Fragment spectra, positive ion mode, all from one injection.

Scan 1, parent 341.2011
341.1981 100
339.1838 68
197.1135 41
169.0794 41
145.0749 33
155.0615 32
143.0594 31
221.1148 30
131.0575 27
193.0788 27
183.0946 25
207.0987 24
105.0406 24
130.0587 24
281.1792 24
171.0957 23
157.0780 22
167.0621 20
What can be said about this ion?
Neutral losses: C2H4O2 to 281.1792. Retention 4.0 min.

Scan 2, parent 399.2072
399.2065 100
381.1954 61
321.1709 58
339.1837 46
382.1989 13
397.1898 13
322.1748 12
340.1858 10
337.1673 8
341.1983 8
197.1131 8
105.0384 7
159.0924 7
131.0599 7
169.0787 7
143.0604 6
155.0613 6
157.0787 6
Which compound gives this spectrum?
Neutral losses: H2O to 381.1954. Fragments with one fitting formula: 143.0604 C9H7N2+, 131.0599 C8H7N2+. Retention 4.0 min.

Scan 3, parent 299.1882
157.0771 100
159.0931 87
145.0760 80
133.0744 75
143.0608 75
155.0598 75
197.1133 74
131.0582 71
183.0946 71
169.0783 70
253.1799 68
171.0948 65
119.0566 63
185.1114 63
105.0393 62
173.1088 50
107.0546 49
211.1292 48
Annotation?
Fragments with one fitting formula: 145.0760 C9H9N2+, 143.0608 C9H7N2+. Retention 4.0 min.

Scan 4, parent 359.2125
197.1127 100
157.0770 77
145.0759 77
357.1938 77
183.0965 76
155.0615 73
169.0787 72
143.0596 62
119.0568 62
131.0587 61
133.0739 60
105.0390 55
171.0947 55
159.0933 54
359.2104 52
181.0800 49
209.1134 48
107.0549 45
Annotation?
Fragments with one fitting formula: 145.0759 C9H9N2+. Retention 4.0 min.

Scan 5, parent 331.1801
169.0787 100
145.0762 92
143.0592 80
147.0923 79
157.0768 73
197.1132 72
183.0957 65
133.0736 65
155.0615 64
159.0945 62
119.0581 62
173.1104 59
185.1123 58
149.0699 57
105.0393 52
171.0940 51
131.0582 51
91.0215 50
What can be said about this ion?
Fragments with one fitting formula: 145.0762 C9H9N2+. Retention 4.0 min.

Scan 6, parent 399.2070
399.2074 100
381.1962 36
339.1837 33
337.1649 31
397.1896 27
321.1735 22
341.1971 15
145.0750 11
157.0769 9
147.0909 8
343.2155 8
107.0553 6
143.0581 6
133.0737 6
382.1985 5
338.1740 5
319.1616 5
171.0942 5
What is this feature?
Neutral losses: H2O to 381.1962. Retention 4.0 min.

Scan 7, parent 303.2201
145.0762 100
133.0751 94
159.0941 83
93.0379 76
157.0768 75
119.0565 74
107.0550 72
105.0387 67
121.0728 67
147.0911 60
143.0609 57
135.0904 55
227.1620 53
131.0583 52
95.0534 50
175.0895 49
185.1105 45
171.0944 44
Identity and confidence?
Fragments with one fitting formula: 143.0609 C9H7N2+. Retention 4.0 min.

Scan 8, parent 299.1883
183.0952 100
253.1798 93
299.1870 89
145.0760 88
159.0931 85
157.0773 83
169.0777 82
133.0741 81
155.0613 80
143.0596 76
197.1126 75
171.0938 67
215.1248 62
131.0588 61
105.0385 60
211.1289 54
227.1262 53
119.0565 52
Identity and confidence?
Fragments with one fitting formula: 145.0760 C9H9N2+. Retention 4.1 min.

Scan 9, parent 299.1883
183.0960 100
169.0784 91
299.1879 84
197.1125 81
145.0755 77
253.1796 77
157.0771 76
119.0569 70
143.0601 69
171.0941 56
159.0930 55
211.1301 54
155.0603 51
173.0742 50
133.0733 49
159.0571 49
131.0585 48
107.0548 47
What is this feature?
Fragments with one fitting formula: 143.0601 C9H7N2+. Retention 4.1 min.

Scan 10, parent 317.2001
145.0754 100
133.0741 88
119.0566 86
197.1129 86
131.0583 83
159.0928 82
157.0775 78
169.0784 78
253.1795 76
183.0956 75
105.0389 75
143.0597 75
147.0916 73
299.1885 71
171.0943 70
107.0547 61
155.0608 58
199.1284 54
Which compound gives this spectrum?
Neutral losses: H2O to 299.1885. Fragments with one fitting formula: 155.0608 C10H7N2+, 145.0754 C9H9N2+. Retention 4.2 min.

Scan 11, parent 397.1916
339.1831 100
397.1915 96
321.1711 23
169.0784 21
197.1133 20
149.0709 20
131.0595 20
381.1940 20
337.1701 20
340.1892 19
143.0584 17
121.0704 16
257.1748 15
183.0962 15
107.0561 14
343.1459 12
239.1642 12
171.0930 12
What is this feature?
Neutral losses: C2H4O2 to 337.1701. Retention 4.2 min.

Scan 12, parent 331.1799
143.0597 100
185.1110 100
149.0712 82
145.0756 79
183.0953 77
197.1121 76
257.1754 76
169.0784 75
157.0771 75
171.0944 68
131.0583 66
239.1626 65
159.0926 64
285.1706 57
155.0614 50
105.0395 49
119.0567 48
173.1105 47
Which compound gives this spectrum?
Fragments with one fitting formula: 145.0756 C9H9N2+. Retention 4.2 min.

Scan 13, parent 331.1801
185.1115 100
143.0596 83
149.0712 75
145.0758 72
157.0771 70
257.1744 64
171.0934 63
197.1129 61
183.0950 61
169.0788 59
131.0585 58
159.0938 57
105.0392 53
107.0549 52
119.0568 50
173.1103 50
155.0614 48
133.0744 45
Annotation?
Fragments with one fitting formula: 145.0758 C9H9N2+. Retention 4.2 min.

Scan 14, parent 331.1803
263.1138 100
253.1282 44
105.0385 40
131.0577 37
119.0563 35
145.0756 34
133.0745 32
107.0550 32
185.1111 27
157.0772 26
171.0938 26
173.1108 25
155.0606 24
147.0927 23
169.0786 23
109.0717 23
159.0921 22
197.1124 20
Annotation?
Fragments with one fitting formula: 145.0756 C9H9N2+. Retention 4.2 min.

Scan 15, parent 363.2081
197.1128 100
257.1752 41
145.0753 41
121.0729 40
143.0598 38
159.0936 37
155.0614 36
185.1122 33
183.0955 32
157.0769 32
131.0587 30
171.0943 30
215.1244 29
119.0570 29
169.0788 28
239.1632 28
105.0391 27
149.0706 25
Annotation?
Fragments with one fitting formula: 143.0598 C9H7N2+. Retention 4.3 min.

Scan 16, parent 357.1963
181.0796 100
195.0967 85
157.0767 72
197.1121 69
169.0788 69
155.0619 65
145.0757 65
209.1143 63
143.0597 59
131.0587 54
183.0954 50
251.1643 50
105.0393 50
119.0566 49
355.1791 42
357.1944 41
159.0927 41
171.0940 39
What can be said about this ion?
Fragments with one fitting formula: 145.0757 C9H9N2+. Retention 4.3 min.

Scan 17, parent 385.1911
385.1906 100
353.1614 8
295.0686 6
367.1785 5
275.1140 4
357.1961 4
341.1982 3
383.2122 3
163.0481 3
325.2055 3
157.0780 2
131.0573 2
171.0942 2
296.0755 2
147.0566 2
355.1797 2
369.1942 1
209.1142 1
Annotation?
Neutral losses: CO to 357.1961, CH2O to 355.1797. Retention 4.3 min.

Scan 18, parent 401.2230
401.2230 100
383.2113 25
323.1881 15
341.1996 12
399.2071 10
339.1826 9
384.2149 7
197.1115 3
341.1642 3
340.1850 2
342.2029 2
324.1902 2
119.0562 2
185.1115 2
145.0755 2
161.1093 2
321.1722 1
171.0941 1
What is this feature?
Neutral losses: H2O to 383.2113. Fragments with one fitting formula: 145.0755 C9H9N2+. Retention 4.3 min.

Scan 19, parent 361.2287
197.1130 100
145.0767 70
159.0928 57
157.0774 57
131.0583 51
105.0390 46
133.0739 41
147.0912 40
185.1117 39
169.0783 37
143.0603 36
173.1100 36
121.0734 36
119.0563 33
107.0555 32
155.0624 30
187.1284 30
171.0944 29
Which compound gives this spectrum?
Fragments with one fitting formula: 143.0603 C9H7N2+. Retention 4.3 min.

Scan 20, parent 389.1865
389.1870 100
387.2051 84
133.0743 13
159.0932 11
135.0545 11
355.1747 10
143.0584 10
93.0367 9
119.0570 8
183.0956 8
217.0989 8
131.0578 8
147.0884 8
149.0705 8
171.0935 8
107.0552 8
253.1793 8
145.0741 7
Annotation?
Ion formula probably C24H25N2O3+. A better scan would help confirm this. Retention 4.3 min.

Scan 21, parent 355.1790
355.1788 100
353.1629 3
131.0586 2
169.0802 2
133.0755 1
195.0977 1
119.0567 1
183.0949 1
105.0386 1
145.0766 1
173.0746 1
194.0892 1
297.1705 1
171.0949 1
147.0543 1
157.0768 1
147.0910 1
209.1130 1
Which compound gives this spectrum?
Fragments with one fitting formula: 145.0766 C9H9N2+, 133.0755 C8H9N2+. Retention 4.3 min.

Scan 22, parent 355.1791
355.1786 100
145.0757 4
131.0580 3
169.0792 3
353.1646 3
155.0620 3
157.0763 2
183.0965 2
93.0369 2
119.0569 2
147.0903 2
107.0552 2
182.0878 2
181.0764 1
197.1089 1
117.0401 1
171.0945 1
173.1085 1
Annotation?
Fragments with one fitting formula: 157.0763 C10H9N2+, 145.0757 C9H9N2+. Retention 4.4 min.

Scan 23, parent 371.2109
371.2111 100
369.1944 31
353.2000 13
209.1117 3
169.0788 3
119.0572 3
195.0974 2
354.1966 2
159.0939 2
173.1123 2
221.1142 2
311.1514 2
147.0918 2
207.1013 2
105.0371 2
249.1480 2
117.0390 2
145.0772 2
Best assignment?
Neutral losses: H2O to 353.2000. Formula candidates: C18H32N2O4P+, score 0.24. Retention 4.4 min.

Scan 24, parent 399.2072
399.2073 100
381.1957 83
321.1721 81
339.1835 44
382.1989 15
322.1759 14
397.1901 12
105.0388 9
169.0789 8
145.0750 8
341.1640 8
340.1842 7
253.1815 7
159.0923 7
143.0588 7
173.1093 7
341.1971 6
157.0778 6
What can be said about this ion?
Neutral losses: H2O to 381.1957. Retention 4.4 min.

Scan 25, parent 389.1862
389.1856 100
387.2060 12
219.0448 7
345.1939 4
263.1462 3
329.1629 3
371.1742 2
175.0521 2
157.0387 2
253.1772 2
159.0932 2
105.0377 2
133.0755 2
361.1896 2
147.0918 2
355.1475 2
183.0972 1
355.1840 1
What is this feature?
Ion formula probably C24H25N2O3+. A better scan would help confirm this. Retention 4.4 min.

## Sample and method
Organism: Sarcophyton glaucum
Instrument: maXis
Preparation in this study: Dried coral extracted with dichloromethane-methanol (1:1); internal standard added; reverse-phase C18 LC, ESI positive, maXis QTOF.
Genotype: clade F
Method: C18 reverse phase, ESI positive, maXis
Material: soft coral tissue, dried
Latitude and longitude as deposited: 7.18 N, 134.36 E
Extract: dichloromethane-methanol (1:1)
Study: Sarcophyton coral samples from Palau
Tags: coral
